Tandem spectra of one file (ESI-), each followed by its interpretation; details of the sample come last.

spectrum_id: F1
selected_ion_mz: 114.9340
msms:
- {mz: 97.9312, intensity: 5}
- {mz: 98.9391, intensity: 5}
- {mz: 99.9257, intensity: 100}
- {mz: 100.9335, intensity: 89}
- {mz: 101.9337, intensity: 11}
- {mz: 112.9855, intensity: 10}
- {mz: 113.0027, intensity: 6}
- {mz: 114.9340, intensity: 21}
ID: Likely inorganic or metal-containing ion.

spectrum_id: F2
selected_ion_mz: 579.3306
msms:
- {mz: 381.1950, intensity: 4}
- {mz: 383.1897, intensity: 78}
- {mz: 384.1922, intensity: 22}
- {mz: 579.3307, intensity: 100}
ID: Composition C28H52O10P-; not identified further. This scan alone may not settle the call.

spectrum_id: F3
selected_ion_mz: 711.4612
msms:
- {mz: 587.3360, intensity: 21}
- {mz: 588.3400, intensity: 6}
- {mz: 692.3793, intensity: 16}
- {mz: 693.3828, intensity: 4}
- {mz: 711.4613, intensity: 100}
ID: Composition C39H68O9P-; not identified further. This scan alone may not settle the call.

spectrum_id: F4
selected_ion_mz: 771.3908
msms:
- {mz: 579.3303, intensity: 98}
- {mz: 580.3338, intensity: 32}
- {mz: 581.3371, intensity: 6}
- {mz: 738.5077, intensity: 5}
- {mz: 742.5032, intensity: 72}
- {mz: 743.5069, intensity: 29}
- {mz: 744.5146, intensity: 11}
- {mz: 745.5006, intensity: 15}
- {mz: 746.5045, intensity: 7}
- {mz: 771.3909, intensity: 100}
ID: Ion formula probably C35H64O16P-. This ion alone may not settle the call.

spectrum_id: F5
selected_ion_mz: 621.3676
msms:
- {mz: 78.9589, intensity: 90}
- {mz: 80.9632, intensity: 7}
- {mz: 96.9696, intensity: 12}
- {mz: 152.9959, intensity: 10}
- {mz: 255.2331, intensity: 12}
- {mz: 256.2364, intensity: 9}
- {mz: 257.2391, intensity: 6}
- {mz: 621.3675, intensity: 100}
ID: A weak lead: PA 28:2;O2, C31H57O10P, [M-H]-. The selected precursor is its M+2 isotope peak.

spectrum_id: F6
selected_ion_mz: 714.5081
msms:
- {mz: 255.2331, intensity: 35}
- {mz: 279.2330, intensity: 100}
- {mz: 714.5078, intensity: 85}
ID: Main product ions: 279.2330 C18H31O2-, 255.2331 C16H31O2-. Likely the lipid PE 34:2 (C39H74NO8P, [M-H]-).

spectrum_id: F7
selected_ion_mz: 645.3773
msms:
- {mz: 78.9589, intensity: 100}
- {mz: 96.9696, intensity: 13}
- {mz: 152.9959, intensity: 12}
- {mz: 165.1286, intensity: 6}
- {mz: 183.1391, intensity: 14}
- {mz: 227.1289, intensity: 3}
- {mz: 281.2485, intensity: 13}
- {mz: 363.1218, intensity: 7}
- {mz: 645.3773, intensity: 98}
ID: Main product ions: 281.2485 C18H33O2-, 183.1391 C11H19O2-, 96.9696 H2O4P-, 78.9589 O3P-. A weak lead: PA 30:3;O2, C33H59O10P, [M-H]-.

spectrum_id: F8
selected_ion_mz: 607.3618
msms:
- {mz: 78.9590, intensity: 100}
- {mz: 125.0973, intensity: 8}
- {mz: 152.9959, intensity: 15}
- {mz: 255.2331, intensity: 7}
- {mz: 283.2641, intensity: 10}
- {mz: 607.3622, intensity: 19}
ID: A weak lead: PA 27:1;O2, C30H57O10P, [M-H]-.

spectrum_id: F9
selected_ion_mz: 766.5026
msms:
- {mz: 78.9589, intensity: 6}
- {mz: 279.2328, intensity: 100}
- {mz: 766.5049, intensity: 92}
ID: Peaks explained: 279.2328 C18H31O2-, 78.9589 O3P-. A weak lead: PS O-36:5, C42H74NO9P, [M-H]-.

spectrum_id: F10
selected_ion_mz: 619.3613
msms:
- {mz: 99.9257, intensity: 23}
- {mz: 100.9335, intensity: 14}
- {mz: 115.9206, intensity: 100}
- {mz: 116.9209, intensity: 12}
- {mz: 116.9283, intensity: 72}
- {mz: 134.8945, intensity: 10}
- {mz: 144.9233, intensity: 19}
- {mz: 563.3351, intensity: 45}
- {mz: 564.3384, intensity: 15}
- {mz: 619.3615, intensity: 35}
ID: Composition C31H56O10P-; not identified further. This scan alone may not settle the call. Much of the strong signal is not assigned to this ion.

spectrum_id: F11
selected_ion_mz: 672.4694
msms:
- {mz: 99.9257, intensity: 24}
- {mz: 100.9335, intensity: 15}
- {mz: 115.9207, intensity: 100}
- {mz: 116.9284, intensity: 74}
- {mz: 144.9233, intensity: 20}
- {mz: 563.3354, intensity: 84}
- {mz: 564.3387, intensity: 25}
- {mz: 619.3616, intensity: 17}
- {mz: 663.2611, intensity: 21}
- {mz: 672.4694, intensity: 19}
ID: Composition C37H68O8P-; not identified further. The selected precursor is its M+1 isotope peak.

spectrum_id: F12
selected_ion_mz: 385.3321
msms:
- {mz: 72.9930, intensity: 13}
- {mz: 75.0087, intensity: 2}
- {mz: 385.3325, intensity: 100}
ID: Ion C23H45O4-, likely [M-H]- of C23H46O4; structure open.
Candidates for C23H46O4 [M-H]-, with the chance of each: CCCCCCCCCCCCCCCCCCCCC(O)C(O)C(=O)O (in silico), p=0.14; CC(C)CCCC(C)CCCC(C)CCCC(C)CCC(O)C(O)C(=O)O (in silico), p=0.05; none of these, p=0.81

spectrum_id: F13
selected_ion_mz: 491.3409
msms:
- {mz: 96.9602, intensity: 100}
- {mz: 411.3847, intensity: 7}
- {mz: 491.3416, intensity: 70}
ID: Composition C26H51O6S-; not identified further.

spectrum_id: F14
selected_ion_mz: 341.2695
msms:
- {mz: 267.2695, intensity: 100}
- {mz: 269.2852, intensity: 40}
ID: Mass differences fit C2H2O3 to 267.2695. Ion C20H37O4-, likely [M-H]- of C20H38O4; structure open.
Candidates for C20H38O4 [M-H]-, with the chance of each: 2-octadecoxy-2-oxoacetic acid, CCCCCCCCCCCCCCCCCCOC(=O)C(=O)O, p=0.49; none of these, p=0.51

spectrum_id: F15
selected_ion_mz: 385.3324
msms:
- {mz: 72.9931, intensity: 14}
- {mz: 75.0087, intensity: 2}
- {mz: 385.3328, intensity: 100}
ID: Ion C23H45O4-, likely [M-H]- of C23H46O4; structure open.
Candidates for C23H46O4 [M-H]-, with the chance of each: CCCCCCCCCCCCCCCCCCCCC(O)C(O)C(=O)O (in silico), p=0.14; CC(C)CCCC(C)CCCC(C)CCCC(C)CCC(O)C(O)C(=O)O (in silico), p=0.05; none of these, p=0.81

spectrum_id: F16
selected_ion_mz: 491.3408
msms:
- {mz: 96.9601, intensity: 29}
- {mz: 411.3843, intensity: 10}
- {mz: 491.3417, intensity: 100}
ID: Mass differences fit SO3 to 411.3843. Peaks explained: 411.3843 C26H51O3-, 96.9601 HO4S-. Composition C26H51O6S-; not identified further.

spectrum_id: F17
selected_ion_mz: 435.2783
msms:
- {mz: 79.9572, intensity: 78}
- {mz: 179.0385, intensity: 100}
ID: Ion formula probably C22H43O6S-.

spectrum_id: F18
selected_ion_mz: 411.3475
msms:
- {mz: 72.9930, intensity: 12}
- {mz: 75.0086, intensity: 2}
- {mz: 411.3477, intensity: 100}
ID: Composition C25H47O4-; not identified further.

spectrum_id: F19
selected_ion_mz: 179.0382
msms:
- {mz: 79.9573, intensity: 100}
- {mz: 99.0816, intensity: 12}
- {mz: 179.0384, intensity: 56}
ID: Mass differences fit SO3 to 99.0816. Ion C6H11O4S-, likely [M-H]- of C6H12O4S; structure open.
Candidates for C6H12O4S [M-H]-, with the chance of each: [(E)-hex-1-enyl] hydrogen sulfate, CCCCC=COS(=O)(=O)O, p=0.14; 4-methyl-2-oxopentane-1-sulfonic acid, CC(C)CC(=O)CS(=O)(=O)O, p=0.04; none of these, p=0.82

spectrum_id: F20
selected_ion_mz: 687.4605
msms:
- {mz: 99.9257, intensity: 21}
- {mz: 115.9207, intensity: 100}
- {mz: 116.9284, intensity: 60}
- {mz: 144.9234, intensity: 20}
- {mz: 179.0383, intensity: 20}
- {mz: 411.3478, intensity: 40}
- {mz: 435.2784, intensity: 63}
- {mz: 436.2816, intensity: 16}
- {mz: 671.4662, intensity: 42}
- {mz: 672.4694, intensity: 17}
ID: Composition C37H68O9P-; not identified further. This scan alone may not settle the call. Much of the strong signal is not assigned to this ion.

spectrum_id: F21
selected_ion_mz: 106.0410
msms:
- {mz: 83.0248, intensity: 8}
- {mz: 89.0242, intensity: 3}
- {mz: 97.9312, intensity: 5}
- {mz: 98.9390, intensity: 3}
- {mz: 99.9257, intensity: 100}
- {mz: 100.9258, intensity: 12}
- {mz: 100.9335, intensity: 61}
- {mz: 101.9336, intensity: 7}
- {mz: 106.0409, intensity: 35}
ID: Composition C5H4N3-; not identified further. This scan alone may not settle the call. Much of the strong signal is not assigned to this ion.

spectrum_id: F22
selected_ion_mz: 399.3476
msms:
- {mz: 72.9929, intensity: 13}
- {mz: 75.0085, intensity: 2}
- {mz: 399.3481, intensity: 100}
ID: Composition C24H47O4-; not identified further. Likely class: Fatty Acyls.

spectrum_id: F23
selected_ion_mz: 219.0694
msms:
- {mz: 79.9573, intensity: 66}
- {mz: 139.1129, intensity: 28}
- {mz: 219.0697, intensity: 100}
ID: Mass differences fit SO3 to 139.1129. Ion C9H15O4S-, likely [M-H]- of C9H16O4S; structure open.
Candidates for C9H16O4S [M-H]-, with the chance of each: nona-1,3-dienyl hydrogen sulfate, CCCCCC=CC=COS(=O)(=O)O, p=0.18; CC(C)=CCCC(C)=COS(=O)(=O)O (in silico), p=0.05; none of these, p=0.77

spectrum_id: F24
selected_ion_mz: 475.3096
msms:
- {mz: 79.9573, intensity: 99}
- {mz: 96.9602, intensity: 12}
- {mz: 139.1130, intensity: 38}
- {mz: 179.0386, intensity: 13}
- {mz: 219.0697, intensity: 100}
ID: Low-mass fragments fit 139.1130 C9H15O-. Tentative formulas, best first: C25H47O6S-, score 0.28. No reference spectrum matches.

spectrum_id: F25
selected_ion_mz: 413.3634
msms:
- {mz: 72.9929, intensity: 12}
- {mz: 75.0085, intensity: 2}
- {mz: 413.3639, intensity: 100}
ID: Main product ions: 75.0085 C2H3O3-, 72.9929 C2HO3-. Ion C25H49O4-, likely [M-H]- of C25H50O4; structure open.
Candidates for C25H50O4 [M-H]-, with the chance of each: CCCCCCCCCCCCCCCCCCCCCCC(O)C(O)C(=O)O (in silico), p=0.15; CC(C)CCCC(C)CCCC(C)CCCC(C)CCCCC(O)C(O)C(=O)O (in silico), p=0.03; none of these, p=0.82

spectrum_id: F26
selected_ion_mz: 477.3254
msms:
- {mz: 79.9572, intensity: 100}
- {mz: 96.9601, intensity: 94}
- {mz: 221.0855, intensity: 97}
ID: Ion C25H49O6S-, likely [M-H]- of C25H50O6S; structure open.

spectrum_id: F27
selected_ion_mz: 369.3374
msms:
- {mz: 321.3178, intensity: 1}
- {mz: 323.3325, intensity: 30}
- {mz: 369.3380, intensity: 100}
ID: Mass differences fit CH2O2 to 323.3325. Composition C23H45O3-; not identified further. Likely class: Fatty Acyls.

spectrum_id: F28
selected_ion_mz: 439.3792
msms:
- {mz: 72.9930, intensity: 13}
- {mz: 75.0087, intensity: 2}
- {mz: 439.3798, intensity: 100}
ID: Ion C27H51O4-, likely [M-H]- of C27H52O4; structure open.

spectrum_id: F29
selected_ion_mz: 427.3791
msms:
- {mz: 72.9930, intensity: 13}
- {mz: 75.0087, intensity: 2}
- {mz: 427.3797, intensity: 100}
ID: Main product ions: 75.0087 C2H3O3-, 72.9930 C2HO3-. Ion C26H51O4-, likely [M-H]- of C26H52O4; structure open.
Candidates for C26H52O4 [M-H]-, with the chance of each: 2,3-dihydroxyhexacosanoic acid, CCCCCCCCCCCCCCCCCCCCCCCC(O)C(O)C(=O)O, p=0.35; 2-(2-hydroxytetracosoxy)acetic acid, CCCCCCCCCCCCCCCCCCCCCCC(O)COCC(=O)O, p=0.09; 2,2-didodecoxyethene-1,1-diol, CCCCCCCCCCCCOC(OCCCCCCCCCCCC)=C(O)O, p=0.04; 2-(1-octoxyhexadecoxy)acetic acid, CCCCCCCCCCCCCCCC(OCCCCCCCC)OCC(=O)O, p=0.04; none of these, p=0.48

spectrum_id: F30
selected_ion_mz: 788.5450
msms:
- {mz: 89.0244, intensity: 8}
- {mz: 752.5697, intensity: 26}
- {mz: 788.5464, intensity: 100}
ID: Mass differences fit HCl to 752.5697. Ion C43H79ClNO9-, likely [M+Cl]- of C43H79NO9; structure open. This scan alone may not settle the call.
